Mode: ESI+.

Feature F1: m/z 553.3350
top, over 50%: 244.1294 [C10H18N3O4+]
high, 15 to 50%: 147.0765 [C5H11N2O3+] 211.1443 [C11H19N2O2+] 553.3361 [C26H45N6O7+ (precursor)]
mid, 4 to 15%: 86.0603 [C4H8NO+] 86.0966 [C5H12N+] 127.0866 [C6H11N2O+] 130.0501 [C5H8NO3+] 155.0819 [C7H11N2O2+] 169.1337 [C9H17N2O+] 183.1495 [C10H19N2O+] 197.1283 [C10H17N2O2+] 227.1030 [C10H15N2O4+]
Interpretation: Tentatively CC(C)CC(N)C(=O)N1CCCC1C(=O)NC(C(=O)N1CCCC1C(=O)NC(CCC(N)=O)C(=O)O)C(C)C or a related isomer (C26H44N6O7, [M+H]+). Retention 1.9 min.
Structure candidates for C26H44N6O7 [M+H]+, most likely first: CC(C)CC(N)C(=O)N1CCCC1C(=O)NC(C(=O)N1CCCC1C(=O)NC(CCC(N)=O)C(=O)O)C(C)C, p=26% | CCC(C)C(N)C(=O)N1CCCC1C(=O)NC(C(=O)N1CCCC1C(=O)NC(CCC(N)=O)C(=O)O)C(C)C (in silico), p=4% | other, p=70%

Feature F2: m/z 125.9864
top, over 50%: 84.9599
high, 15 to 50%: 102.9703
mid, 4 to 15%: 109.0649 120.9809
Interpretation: Likely calcium adduct ion: CaC3H4NO2+. Retention 1.9 min.

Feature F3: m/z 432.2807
top, over 50%: 89.0598 [C4H9O2+] 133.0860 [C6H13O3+]
high, 15 to 50%: 177.1123 [C8H17O4+] 415.2540 [C18H39O10+ (NH3 lost)]
mid, 4 to 15%: 86.0966 87.0442 [C4H7O2+]
Interpretation: Likely Nonaethylene glycol, OCCOCCOCCOCCOCCOCCOCCOCCOCCO (C18H38O10, [M+NH4]+). Likely class: Organooxygen compounds. Retention 2.0 min.
Structure candidates for C18H38O10 [M+NH4]+, most likely first: Nonaethylene glycol, OCCOCCOCCOCCOCCOCCOCCOCCOCCO, p=88% | other, p=12%

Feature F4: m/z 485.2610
top, over 50%: 197.1286 [C10H17N2O2+] 243.1341 [C11H19N2O4+]
high, 15 to 50%: 84.0445 [C4H6NO+] 86.0966 [C5H12N+] 102.0914 [C5H12NO+] 132.1020 [C6H14NO2+]
mid, 4 to 15%: 129.0659 [C5H9N2O2+] 141.0659 [C6H9N2O2+] 184.1698 [C11H22NO+] 225.1236 [C11H17N2O3+]
Interpretation: Best ion formula, uncertain: C22H37N4O8+. Likely class: Carboxylic acids and derivatives. Retention 1.9 min.

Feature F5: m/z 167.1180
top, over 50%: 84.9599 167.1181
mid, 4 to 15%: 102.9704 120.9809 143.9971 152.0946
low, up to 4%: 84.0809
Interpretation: The ion is C9H15N2O+. A better scan would help confirm this. Retention 1.8 min.

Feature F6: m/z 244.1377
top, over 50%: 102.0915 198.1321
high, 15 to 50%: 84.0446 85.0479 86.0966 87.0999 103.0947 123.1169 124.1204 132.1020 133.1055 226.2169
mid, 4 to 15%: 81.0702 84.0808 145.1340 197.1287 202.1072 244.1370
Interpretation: Neutral losses: CH2O2 to 198.1321. Fragments with one fitting formula: 132.1020 C6H14NO2+, 123.1169 C9H15+, 102.0915 C5H12NO+, 86.0966 C5H12N+, 84.0446 C4H6NO+, 81.0702 C6H9+. Possible markers: 86.0966 (leucine or isoleucine immonium), 84.0446 (glutamate or glutamine fragment). Retention 1.9 min.

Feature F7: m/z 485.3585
top, over 50%: 132.1020 [C6H14NO2+] 197.1286 [C10H17N2O2+] 243.1341 [C11H19N2O4+]
high, 15 to 50%: 84.0445 [C4H6NO+] 86.0966 [C5H12N+] 102.0914 [C5H12NO+] 485.3589 [C26H49N2O6+ (precursor)]
mid, 4 to 15%: 129.0659 [C5H9N2O2+] 141.0659 [C6H9N2O2+] 225.1237 [C11H17N2O3+]
Interpretation: Best ion formula, uncertain: C26H49N2O6+. Retention 1.9 min.

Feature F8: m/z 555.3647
top, over 50%: 84.0810 [C5H10N+] 298.2011 [C16H28NO4+] 555.3647 [C29H51N2O8+ (precursor)]
high, 15 to 50%: 123.1169 [C9H15+] 140.1434 [C9H18N+] 166.1592 [C11H20N+] 216.1234 [C10H18NO4+] 423.3221 [C24H43N2O4+]
mid, 4 to 15%: 81.0701 [C6H9+] 110.0964 [C7H12N+] 115.0390 [C5H7O3+] 159.0653 [C7H11O4+] 202.1073 [C9H16NO4+] 341.2441 [C18H33N2O4+]
low, up to 4%: 86.0967 [C5H12N+] 102.0915 [C5H12NO+] 242.1376 416.2285 [C20H34NO8+]
Interpretation: C29H51N2O8+; most likely C29H50N2O8 as [M+H]+. No structure assigned. Retention 2.1 min.

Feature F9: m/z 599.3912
top, over 50%: 184.1697 [C11H22NO+] 216.1233 [C10H18NO4+] 599.3910 [C31H55N2O9+ (precursor)]
high, 15 to 50%: 84.0810 [C5H10N+] 123.1169 [C9H15+] 159.0654 [C7H11O4+] 298.2010 [C16H28NO4+]
mid, 4 to 15%: 81.0701 [C6H9+] 102.0914 [C5H12NO+] 115.0391 [C5H7O3+] 166.1591 [C11H20N+] 202.1075 [C9H16NO4+] 227.1391 [C11H19N2O3+] 242.1385 [C12H20NO4+] 285.1808 [C14H25N2O4+] 302.1958 [C15H28NO5+] 385.2701 [C20H37N2O5+] 499.3022 [C25H43N2O8+]
Interpretation: Best ion formula, uncertain: C31H55N2O9+. Retention 2.0 min.

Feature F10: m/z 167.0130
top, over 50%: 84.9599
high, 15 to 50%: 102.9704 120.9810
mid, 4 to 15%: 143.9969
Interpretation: Likely inorganic or metal-containing ion. Retention 1.9 min.

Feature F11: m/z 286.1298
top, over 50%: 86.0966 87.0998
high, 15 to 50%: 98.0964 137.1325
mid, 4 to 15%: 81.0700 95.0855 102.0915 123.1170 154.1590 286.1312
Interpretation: Best ion formula, uncertain: C13H21N2O3S+. What was isolated is the M+1 isotope of that ion. Retention 2.1 min.

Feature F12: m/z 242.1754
top, over 50%: 81.0701 [C6H9+] 102.0915 123.1169 [C9H15+] 171.1256 202.1075
high, 15 to 50%: 84.0810 85.0650 [C5H9O+] 140.1435 143.0943 145.0497 193.1388
mid, 4 to 15%: 95.0857 [C7H11+] 143.1179 162.0764 208.8120 212.1650 [C12H22NO2+ (CH2O lost)] 227.1398 242.1742 [C13H24NO3+ (precursor)]
Interpretation: Best ion formula, uncertain: C13H24NO3+. This ion alone may not settle the call. Retention 2.0 min.

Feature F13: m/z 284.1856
top, over 50%: 202.1075 [C9H16NO4+ (C6H10 lost)] 284.1857 [C15H26NO4+ (precursor)]
high, 15 to 50%: 81.0701 [C6H9+] 86.0966 [C5H12N+] 87.1000 123.1170 [C9H15+] 145.0496 [C6H9O4+] 243.1466
mid, 4 to 15%: 84.0810 [C5H10N+] 162.0764 [C6H12NO4+] 171.1494 184.1333 [C10H18NO2+] 256.1541 [C13H22NO4+ (C2H4 lost)]
low, up to 4%: 95.0857 [C7H11+] 99.0442 [C5H7O2+] 101.0233 [C4H5O3+] 102.0916 [C5H12NO+] 228.1237 [C11H18NO4+ (C4H8 lost)]
Interpretation: Best ion formula, uncertain: C15H26NO4+. Retention 2.1 min.

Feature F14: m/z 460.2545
top, over 50%: 246.1337 [C11H20NO5+]
high, 15 to 50%: 123.1169 [C9H15+] 189.0758 [C8H13O5+] 460.2546 [C22H38NO9+ (precursor)]
mid, 4 to 15%: 81.0701 [C6H9+] 84.0809 [C5H10N+] 99.0441 [C5H7O2+] 101.0234 [C4H5O3+] 102.0914 [C5H12NO+] 115.0391 [C5H7O3+] 145.0496 [C6H9O4+] 216.1233 [C10H18NO4+] 272.1490 [C13H22NO5+]
Interpretation: C22H38NO9+; most likely C22H37NO9 as [M+H]+. No structure assigned. Retention 2.1 min.
Structure candidates for C22H37NO9 [M+H]+, most likely first: COC(=O)CCC(=O)OC1CC(C)(C)N(CCOC(=O)CCC(=O)OCCO)C(C)(C)C1 (in silico), p=20% | other, p=80%

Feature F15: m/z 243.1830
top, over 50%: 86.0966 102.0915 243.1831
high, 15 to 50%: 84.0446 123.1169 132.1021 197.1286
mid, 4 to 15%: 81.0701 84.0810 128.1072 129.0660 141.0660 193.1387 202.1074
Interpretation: Fragments with one fitting formula: 132.1021 C6H14NO2+, 129.0660 C5H9N2O2+, 123.1169 C9H15+, 102.0915 C5H12NO+, 86.0966 C5H12N+, 84.0810 C5H10N+, 84.0446 C4H6NO+, 81.0701 C6H9+. Possible markers: 86.0966 (leucine or isoleucine immonium), 84.0446 (glutamate or glutamine fragment). Retention 1.9 min.

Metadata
Organism or sample type: Homo sapiens
MS platform: Q Exactive
Preparation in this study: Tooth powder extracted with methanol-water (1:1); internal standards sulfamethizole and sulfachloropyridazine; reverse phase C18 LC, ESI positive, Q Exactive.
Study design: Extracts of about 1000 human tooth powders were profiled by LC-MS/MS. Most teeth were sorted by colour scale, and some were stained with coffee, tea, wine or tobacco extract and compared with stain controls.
Extract: methanol-water (1:1)
Material: tooth powder
Clinical group: no disease reported
Method: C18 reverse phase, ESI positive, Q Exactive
Dataset: phase2 1000 teeth
